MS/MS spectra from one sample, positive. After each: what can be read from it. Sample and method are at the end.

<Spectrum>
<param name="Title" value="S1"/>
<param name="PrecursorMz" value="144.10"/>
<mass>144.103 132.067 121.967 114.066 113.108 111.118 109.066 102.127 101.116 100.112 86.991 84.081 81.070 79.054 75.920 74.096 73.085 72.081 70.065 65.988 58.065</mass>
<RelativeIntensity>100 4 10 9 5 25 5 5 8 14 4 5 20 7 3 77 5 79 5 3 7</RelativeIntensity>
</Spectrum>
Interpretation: Low-mass fragments fit 114.066 C4H8N3O+, 81.070 C6H9+, 74.096 C4H12N+, 72.081 C4H10N+, 70.065 C4H8N+. Eluted at 1171 s.

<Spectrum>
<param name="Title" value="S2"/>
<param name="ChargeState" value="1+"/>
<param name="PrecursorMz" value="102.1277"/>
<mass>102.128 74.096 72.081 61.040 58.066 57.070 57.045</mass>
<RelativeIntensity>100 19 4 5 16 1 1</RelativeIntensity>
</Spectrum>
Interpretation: Low-mass fragments fit 74.096 C4H12N+, 72.081 C4H10N+, 58.066 C3H8N+. Eluted at 1171 s.

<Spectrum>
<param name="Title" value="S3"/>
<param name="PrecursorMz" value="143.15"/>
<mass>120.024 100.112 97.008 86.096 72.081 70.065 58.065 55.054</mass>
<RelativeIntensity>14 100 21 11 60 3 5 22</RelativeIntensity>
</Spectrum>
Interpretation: Possibly a dimer of the ion at 72.081. Eluted at 1174 s.

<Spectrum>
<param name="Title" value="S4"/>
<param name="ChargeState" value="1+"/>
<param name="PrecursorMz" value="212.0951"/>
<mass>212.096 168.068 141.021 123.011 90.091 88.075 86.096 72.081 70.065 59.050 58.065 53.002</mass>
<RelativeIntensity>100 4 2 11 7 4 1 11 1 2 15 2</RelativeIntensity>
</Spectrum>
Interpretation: Low-mass fragments fit 90.091 C4H12NO+, 88.075 C4H10NO+, 72.081 C4H10N+, 70.065 C4H8N+, 59.050 C3H7O+, 58.065 C3H8N+. Eluted at 1174 s.

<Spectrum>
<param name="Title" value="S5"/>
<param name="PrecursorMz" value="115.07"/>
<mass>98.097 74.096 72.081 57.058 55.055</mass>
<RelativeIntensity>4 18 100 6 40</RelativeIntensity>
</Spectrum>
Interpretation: No annotation. Eluted at 1182 s.

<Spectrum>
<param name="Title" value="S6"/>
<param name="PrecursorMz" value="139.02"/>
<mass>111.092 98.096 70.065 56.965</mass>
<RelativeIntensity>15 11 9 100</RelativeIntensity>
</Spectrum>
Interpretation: Not annotated. Eluted at 1183 s.

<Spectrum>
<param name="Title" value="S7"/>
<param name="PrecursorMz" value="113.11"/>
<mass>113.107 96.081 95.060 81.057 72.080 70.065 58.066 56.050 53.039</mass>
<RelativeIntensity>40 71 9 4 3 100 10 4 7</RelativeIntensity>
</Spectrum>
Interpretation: Unknown. Eluted at 1184 s.

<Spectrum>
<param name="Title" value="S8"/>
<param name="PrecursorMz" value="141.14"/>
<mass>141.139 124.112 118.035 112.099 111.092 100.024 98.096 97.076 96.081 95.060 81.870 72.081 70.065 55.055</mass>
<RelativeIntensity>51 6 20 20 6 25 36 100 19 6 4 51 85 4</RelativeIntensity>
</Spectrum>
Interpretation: Low-mass fragments fit 124.112 C8H14N+, 111.092 C6H11N2+, 98.096 C6H12N+, 97.076 C5H9N2+, 96.081 C6H10N+, 72.081 C4H10N+, 70.065 C4H8N+. Commonly read as 70.065 (proline immonium), though other structures fit. Eluted at 1185 s.

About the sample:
Species: Homo sapiens
Acquired on: Q Exactive
Sample metadata: method: pHILIC, Q Exactive, positive mode MS/MS; clinical group: resistant hypertension patients; extract: chloroform/methanol/water (1:3:1); smoking: NonSmoker; material: urine
Data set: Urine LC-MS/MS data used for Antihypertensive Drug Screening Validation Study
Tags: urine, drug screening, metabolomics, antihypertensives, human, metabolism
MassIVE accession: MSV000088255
